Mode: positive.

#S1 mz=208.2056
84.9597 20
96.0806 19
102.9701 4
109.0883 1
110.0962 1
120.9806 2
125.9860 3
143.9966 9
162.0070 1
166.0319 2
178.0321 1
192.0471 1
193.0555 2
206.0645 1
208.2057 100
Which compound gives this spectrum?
Fragments with one fitting formula: 110.0962 C7H12N+, 96.0806 C6H10N+. RT = 3.8 min

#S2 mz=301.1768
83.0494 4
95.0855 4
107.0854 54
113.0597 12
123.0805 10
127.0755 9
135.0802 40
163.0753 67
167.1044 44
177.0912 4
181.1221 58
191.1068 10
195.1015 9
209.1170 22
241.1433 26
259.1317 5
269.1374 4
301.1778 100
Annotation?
Fragments with one fitting formula: 127.0755 C7H11O2+, 123.0805 C8H11O+, 107.0854 C8H11+, 95.0855 C7H11+, 83.0494 C5H7O+. RT = 4.4 min

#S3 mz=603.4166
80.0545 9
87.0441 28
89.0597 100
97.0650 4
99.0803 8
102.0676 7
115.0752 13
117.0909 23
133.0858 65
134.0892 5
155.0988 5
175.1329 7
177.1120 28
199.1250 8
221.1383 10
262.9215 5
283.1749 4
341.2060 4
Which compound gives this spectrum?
Fragments with one fitting formula: 89.0597 C4H9O2+, 87.0441 C4H7O2+. Often a marker: 89.0597 (polyethylene glycol unit); isomers are possible. RT = 5.6 min

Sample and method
Species: Homo sapiens
Mass spectrometer: Q Exactive
Study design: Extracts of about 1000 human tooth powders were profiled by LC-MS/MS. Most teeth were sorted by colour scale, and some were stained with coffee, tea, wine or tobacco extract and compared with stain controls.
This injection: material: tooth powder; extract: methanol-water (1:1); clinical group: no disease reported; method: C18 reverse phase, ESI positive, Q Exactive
Dataset: phase2 1000 teeth
Accession: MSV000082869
